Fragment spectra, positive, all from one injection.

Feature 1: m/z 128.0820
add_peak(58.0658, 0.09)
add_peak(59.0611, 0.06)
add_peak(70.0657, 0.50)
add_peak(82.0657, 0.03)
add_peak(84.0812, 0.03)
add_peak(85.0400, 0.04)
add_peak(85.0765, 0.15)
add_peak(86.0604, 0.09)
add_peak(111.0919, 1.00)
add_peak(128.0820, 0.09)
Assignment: Tentative composition C5H10N3O+. Some main peaks are unassigned, so the spectrum may be mixed. Retention 9.7 min.

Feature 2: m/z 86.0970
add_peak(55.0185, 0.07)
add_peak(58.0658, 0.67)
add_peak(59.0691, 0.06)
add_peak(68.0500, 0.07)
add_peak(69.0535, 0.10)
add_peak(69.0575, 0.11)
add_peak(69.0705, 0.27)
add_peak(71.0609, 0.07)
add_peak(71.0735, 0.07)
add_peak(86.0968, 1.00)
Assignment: Likely formula C5H11N ([M+H]+, ion C5H12N+). Likely class: Organonitrogen compounds. (p = 0.78). Retention 9.8 min.
Fragment ions: 86.0968 C5H12N+ (precursor); 69.0705 C5H9+ (loss of NH3); 58.0658 C3H8N+ (loss of C2H4)

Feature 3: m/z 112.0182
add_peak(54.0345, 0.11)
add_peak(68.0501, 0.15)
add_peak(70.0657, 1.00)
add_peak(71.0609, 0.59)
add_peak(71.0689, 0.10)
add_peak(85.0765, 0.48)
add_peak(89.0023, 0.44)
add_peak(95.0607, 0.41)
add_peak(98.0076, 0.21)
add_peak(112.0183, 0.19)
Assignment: Formula: undetermined. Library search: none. Retention 9.8 min.

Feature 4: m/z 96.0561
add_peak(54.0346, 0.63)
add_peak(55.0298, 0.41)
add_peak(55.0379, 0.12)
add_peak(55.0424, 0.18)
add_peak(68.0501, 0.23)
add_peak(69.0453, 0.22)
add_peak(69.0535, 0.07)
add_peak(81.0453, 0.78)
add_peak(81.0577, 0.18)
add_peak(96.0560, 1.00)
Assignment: Tentative composition C4H6N3+. (p = 0.70). Retention 9.8 min.
Possible structures for C4H5N3 [M+H]+ (probability): 0.14 2-aminopyrimidine, Nc1ncccn1; 0.86 something else
Fragment ions: 96.0560 C4H6N3+ (precursor); 69.0453 C3H5N2+ (loss of HCN); 55.0298 C2H3N2+ (loss of C2H3N); 54.0346 C3H4N+ (loss of CH2N2)

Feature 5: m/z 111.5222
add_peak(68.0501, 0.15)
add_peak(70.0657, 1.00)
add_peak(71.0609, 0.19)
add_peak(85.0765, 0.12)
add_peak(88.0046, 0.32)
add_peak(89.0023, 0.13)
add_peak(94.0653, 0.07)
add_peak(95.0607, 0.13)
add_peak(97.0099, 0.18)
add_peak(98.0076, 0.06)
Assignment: Formula: undetermined. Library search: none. Retention 9.8 min.

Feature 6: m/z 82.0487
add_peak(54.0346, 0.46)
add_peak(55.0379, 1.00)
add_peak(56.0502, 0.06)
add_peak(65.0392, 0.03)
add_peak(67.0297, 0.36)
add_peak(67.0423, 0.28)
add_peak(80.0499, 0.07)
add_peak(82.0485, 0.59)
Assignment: Mass differences fit HCN to 55.0379. Formula: undetermined. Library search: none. Retention 9.8 min.

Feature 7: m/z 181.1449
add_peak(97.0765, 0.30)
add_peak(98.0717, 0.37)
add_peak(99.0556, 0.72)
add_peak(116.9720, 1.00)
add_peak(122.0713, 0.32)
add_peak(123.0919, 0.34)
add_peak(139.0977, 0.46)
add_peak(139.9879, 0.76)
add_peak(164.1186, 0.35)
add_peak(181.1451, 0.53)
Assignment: Tentative composition C9H17N4+. (p = 0.68). Retention 9.9 min.
Fragment ions: 181.1451 C9H17N4+ (precursor); 164.1186 C9H14N3+ (loss of NH3); 139.0977 C6H11N4+ (loss of C3H6); 123.0919 C7H11N2+ (loss of C2H6N2); 122.0713 C6H8N3+ (loss of C3H9N); 98.0717 C4H8N3+ (loss of C5H9N); 97.0765 C5H9N2+ (loss of C4H8N2)

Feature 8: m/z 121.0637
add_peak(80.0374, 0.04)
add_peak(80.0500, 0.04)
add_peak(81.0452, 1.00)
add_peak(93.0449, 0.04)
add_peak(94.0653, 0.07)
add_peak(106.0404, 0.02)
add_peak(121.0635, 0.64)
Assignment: Small ions: 81.0452 C4H5N2+. Formula: undetermined. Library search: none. Retention 9.9 min.

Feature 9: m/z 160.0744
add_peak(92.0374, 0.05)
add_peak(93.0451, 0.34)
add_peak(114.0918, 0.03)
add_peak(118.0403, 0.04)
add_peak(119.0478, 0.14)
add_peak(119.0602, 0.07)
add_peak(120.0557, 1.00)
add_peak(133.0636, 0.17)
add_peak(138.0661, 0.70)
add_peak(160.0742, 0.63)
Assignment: Mass differences fit HCN to 133.0636. Small ions: 119.0602 C7H7N2+. Formula: undetermined. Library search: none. Retention 9.9 min.

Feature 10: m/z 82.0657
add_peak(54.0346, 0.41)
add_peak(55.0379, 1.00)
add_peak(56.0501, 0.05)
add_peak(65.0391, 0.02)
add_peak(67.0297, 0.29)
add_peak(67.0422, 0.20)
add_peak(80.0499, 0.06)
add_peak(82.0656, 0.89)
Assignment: Likely formula C5H7N ([M+H]+, ion C5H8N+). Retention 9.9 min.

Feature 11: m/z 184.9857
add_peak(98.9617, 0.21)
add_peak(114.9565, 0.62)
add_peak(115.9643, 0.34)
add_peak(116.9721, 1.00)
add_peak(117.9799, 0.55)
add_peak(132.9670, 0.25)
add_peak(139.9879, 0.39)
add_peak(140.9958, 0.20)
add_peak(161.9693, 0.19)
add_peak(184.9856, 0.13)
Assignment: Likely inorganic or metal-containing ion. (p = 0.80). Retention 9.9 min.

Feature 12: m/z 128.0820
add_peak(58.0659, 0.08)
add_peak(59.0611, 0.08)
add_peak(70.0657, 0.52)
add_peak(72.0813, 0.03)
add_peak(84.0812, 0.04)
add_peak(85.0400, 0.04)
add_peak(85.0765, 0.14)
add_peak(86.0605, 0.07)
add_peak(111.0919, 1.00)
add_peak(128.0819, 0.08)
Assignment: Tentative composition C5H10N3O+. Some main peaks are unassigned, so the spectrum may be mixed. Retention 9.9 min.

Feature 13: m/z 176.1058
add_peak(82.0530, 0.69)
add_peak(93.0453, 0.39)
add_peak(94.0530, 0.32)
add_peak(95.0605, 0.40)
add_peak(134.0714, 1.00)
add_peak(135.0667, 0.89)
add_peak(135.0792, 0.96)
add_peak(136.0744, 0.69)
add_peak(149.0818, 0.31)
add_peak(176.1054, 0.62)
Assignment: Formula: undetermined. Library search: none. Retention 9.9 min.

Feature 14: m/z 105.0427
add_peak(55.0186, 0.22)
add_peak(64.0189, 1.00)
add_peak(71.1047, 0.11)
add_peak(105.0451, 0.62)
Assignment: Tentative composition C6H5N2+. (p = 0.76). Retention 9.9 min.
Fragment ions: 105.0451 C6H5N2+ (precursor); 64.0189 C4H2N+ (loss of C2H3N)

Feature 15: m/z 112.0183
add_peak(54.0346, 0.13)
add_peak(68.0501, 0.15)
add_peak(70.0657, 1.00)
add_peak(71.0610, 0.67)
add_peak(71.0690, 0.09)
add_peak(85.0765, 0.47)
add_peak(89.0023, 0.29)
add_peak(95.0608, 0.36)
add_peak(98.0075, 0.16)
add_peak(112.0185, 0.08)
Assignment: Formula: undetermined. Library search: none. Retention 9.9 min.

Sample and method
Mass spectrometer: Q Exactive Plus
Method: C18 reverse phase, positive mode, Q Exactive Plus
Setting: city: Harrah
Material: backyard soil
State: OK
Extract: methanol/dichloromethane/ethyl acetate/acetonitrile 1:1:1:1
Data set: Universtiy of Oklahoma USA soils 2019
Keywords: soil, citizen science
MassIVE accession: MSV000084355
